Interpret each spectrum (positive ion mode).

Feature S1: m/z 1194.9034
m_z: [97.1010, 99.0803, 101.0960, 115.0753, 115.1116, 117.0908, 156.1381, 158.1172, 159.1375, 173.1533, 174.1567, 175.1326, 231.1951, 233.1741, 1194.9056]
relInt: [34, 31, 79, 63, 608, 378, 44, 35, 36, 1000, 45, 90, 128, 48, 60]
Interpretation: Fragments with one fitting formula: 173.1533 C10H21O2+, 117.0908 C6H13O2+, 115.1116 C7H15O+. Formula: undetermined. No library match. tR 9.7 min.

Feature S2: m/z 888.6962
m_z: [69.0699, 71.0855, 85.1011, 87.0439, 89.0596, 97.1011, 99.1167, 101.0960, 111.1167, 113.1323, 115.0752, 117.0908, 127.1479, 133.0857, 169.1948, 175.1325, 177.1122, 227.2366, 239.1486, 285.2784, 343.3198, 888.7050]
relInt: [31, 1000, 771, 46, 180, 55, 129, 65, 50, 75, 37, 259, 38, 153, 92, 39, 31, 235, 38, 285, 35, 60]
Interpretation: Fragments with one fitting formula: 117.0908 C6H13O2+, 85.1011 C6H13+, 71.0855 C5H11+. Formula: undetermined. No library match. tR 9.5 min.

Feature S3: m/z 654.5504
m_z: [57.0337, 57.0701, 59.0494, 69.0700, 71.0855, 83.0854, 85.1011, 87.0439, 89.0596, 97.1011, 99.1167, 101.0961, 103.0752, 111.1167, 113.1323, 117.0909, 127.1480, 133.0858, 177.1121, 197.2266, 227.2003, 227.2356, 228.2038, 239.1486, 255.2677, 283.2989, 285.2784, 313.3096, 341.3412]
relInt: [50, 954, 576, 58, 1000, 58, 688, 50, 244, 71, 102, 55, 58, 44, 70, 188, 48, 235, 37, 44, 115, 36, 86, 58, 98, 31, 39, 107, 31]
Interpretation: Tentatively CCCCCCCCCCCCCCOCC(C)OCC(C)OCC(C)OCC(C)OCC(C)OCCOCCOCCO or a related isomer (C35H72O9, [M+NH4]+). Estimated probability 0.51. tR 9.7 min.
Chance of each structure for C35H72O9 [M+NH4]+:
  CCCCCCCCCCCCCCOCC(C)OCC(C)OCC(C)OCC(C)OCC(C)OCCOCCOCCO: 33%
  CCCCCCCCCCCCCCCOCC(C)OCC(C)OCC(C)OCC(C)OCCOCCOCCOCCO: 10%
  CCCCCCCCCCCCCOCC(C)OCC(C)OCC(C)OCC(C)OCC(C)OCC(C)OCCOCCO: 7%
  something else: 50%

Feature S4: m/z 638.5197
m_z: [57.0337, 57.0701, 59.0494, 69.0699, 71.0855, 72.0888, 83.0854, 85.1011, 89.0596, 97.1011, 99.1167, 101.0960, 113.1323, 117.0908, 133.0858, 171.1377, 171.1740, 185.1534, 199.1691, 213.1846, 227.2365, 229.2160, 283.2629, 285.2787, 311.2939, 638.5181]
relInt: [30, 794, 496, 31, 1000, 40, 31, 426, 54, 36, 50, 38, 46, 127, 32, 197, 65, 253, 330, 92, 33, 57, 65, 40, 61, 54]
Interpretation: Tentative composition C34H72NO9+. This spectrum alone may not be enough to confirm it. Estimated probability 0.60. tR 9.5 min.
Chance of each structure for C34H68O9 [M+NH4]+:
  CCCCCCCCCCCCCCCCCCCC(=O)OCCOCCOCCOCCOCCOCCOCCO (in silico): 10%
  something else: 90%

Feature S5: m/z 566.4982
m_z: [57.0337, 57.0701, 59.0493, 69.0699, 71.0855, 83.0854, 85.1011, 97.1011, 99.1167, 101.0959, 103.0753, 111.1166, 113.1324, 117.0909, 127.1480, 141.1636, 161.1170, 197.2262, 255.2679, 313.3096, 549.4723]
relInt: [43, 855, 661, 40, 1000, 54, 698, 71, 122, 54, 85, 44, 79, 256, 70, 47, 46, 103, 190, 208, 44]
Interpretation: C31H68NO7+; most likely C31H64O7 as [M+NH4]+. No structure assigned. Estimated probability 0.80. tR 9.6 min.
Chance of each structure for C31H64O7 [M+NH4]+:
  CCCCCCCCCCCCCCCOCC(C)OCC(C)OCC(C)OCC(C)OCCOCCO: 11%
  CCCCCCCCCCCCCCCCOCC(C)OCC(C)OCC(C)OCCOCCOCCO (in silico): 7%
  CCCCCCCCCCCCCOCC(C)OCC(C)OCC(C)OCC(C)OCC(C)OCC(C)O (in silico): 5%
  something else: 77%

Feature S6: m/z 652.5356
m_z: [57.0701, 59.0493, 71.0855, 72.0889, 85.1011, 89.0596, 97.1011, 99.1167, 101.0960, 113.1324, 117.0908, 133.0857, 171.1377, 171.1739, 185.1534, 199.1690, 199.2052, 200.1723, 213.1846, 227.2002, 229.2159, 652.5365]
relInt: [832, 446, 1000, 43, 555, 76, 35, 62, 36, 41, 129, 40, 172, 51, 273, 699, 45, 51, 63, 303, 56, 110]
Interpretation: Fragments with one fitting formula: 85.1011 C6H13+, 71.0855 C5H11+, 57.0701 C4H9+. Formula candidates: C35H74NO9+ (score 0.38, explains 95%). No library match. tR 9.7 min.

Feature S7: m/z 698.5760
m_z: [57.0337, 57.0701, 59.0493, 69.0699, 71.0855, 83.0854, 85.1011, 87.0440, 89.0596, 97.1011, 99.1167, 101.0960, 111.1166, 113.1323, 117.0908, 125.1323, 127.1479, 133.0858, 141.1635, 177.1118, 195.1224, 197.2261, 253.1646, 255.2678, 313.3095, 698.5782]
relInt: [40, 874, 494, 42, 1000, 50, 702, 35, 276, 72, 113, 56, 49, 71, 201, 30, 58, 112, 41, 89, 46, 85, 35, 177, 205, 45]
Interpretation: Tentatively CCCCCCCCCCCCCCOCC(C)OCC(C)OCC(C)OCC(C)OCC(C)OCCOCCOCCOCCO or a related isomer (C37H76O10, [M+NH4]+). Likely class: Organooxygen compounds. Estimated probability 0.52. tR 9.5 min.

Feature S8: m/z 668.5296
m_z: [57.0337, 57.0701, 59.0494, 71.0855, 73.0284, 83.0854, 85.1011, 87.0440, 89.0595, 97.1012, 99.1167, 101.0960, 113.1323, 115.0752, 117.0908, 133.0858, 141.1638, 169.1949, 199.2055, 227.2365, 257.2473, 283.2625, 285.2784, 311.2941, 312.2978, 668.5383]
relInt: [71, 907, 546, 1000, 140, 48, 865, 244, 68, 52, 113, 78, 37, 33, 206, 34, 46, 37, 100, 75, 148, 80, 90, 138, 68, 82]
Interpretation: Tentatively CCCCCCCCCCCCCCCCCC(=O)OCCOCCOCCOCCOCCOCCOCCOCCOC or a related isomer (C35H70O10, [M+NH4]+). This scan alone may not settle the call. Estimated probability 0.61. tR 9.5 min.
Chance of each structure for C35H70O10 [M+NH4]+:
  CCCCCCCCCCCCCCCCCC(=O)OCCOCCOCCOCCOCCOCCOCCOCCOC: 61%
  something else: 39%

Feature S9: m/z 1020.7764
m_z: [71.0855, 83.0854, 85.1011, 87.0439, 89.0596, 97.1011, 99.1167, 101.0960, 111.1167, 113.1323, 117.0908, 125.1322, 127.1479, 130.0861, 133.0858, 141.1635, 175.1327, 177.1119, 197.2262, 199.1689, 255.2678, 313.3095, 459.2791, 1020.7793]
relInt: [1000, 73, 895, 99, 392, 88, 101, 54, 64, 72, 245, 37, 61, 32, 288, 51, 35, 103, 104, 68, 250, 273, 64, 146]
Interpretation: Fragments with one fitting formula: 89.0596 C4H9O2+, 85.1011 C6H13+, 71.0855 C5H11+. Possible markers: 89.0596 (polyethylene glycol unit). Formula: undetermined. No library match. tR 9.6 min.

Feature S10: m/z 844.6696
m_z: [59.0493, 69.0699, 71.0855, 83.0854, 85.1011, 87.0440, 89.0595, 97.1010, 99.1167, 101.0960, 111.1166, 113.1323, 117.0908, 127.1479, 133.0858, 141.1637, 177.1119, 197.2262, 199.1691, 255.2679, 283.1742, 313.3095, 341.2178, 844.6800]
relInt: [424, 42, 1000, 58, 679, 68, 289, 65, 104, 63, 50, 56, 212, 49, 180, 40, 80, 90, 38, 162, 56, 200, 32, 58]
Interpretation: Tentatively CCCCCCCCCCCCCCOCC(C)OCC(C)OCC(C)OCC(C)OCC(C)OCC(C)OCCOCCOCCOCCOCCOCCO or a related isomer (C44H90O13, [M+NH4]+). Likely class: Organooxygen compounds. Estimated probability 0.52. tR 9.7 min.
Chance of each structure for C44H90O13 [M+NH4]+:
  CCCCCCCCCCCCCCOCC(C)OCC(C)OCC(C)OCC(C)OCC(C)OCC(C)OCCOCCOCCOCCOCCOCCO: 42%
  something else: 58%

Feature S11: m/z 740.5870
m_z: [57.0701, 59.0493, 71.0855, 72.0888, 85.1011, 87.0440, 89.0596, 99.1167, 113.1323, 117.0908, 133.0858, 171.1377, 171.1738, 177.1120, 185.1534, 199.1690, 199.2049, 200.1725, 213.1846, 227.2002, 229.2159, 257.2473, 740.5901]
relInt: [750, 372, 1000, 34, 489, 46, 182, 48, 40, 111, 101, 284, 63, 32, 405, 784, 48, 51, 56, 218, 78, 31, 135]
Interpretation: Tentative composition C39H82NO11+. This scan alone may not settle the call. Estimated probability 0.73. tR 9.6 min.
Chance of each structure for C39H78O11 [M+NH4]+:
  CCCCCCCCCCCCCOCCOCCOCCOCCOCCOCCOCCOCCOCCOC(=O)C(CC)CCCC: 24%
  something else: 76%

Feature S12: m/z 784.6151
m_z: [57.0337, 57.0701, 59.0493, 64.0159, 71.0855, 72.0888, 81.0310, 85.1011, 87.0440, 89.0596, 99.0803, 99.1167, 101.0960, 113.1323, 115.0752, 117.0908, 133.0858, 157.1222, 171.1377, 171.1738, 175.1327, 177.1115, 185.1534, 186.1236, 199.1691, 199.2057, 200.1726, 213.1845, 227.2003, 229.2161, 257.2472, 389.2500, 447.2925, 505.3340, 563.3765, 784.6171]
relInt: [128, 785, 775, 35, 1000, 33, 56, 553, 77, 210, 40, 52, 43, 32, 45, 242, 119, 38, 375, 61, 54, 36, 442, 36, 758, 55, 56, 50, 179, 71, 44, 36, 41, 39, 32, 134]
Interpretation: Fragments with one fitting formula: 71.0855 C5H11+, 59.0493 C3H7O+, 57.0701 C4H9+. Formula: undetermined. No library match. tR 9.6 min.

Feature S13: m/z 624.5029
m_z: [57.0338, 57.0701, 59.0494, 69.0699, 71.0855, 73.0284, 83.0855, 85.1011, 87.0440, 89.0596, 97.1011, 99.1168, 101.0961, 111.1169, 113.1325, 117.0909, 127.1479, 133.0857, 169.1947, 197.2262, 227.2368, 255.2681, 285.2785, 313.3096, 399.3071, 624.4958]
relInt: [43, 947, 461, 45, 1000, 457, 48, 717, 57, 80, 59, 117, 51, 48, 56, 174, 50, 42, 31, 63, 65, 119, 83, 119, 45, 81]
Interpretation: Tentative composition C33H70NO9+. This scan alone may not settle the call. Estimated probability 0.70. tR 9.6 min.
Chance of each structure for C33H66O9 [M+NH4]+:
  CCCCCCCCCCCCCCCCCC(=O)OCCOCCOCCOCCOCCOCCOCCOC: 42%
  something else: 58%

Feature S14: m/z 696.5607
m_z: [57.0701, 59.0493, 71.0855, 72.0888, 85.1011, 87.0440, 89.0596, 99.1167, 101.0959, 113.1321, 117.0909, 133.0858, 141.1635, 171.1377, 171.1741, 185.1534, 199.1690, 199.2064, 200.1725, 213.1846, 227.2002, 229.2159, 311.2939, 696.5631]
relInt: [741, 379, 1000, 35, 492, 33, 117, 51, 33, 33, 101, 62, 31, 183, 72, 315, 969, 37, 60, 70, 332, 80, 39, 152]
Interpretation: Fragments with one fitting formula: 85.1011 C6H13+, 71.0855 C5H11+, 57.0701 C4H9+. Formula candidates: C37H78NO10+ (score 0.68, explains 93%). Top candidate: [M+NH4]+ of C37H74O10. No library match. tR 9.7 min.

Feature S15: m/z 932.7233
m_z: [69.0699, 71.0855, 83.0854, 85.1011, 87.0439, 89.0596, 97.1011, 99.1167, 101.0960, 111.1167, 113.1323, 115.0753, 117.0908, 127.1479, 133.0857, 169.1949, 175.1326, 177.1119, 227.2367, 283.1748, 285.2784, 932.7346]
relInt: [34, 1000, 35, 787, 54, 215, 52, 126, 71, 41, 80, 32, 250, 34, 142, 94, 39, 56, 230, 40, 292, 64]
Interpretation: C48H102NO15+; most likely C48H98O15 as [M+NH4]+. No structure assigned. Likely class: Organooxygen compounds. Estimated probability 0.80. tR 9.5 min.
Chance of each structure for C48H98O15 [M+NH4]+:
  CCCCCCCCCCCCCCOCC(C)OCC(C)OCC(C)OCC(C)OCC(C)OCC(C)OCCOCCOCCOCCOCCOCCOCCOCCO (in silico): 13%
  something else: 87%

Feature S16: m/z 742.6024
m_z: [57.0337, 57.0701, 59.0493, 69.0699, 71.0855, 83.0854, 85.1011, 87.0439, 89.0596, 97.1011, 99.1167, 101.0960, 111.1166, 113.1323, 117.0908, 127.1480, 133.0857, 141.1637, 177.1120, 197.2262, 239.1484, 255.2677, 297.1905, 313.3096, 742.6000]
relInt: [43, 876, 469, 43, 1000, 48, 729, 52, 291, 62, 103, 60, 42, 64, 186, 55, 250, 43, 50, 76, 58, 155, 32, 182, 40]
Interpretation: C39H84NO11+; most likely C39H80O11 as [M+NH4]+. No structure assigned. Likely class: Organooxygen compounds. Estimated probability 0.85. tR 9.5 min.
Chance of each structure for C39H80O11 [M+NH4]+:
  CCCCCCCCCCCCOCCOCCOCCOCCOCCOCCOCCOCCOCCOCCOCCCCCCC: 5%
  CCCCCCCCCCCCOCCOCCOCCOCC(C)OCC(C)OCC(C)OCC(C)OCC(C)OCC(C)OCC(C)O (in silico): 5%
  CCCCCCCCCCCCOCC(C)OCC(C)OCC(C)OCC(C)OCC(C)OCC(C)OCC(C)OCCOCCOCCO (in silico): 3%
  something else: 87%

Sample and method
Source given for the study: built environment
Acquired on: Q Exactive
Sample: method: C18 positive ESI Q Exactive Plus; material: metal surface swab; surface location: water_fountain; setting: office building; extract: 50% ethanol
Title: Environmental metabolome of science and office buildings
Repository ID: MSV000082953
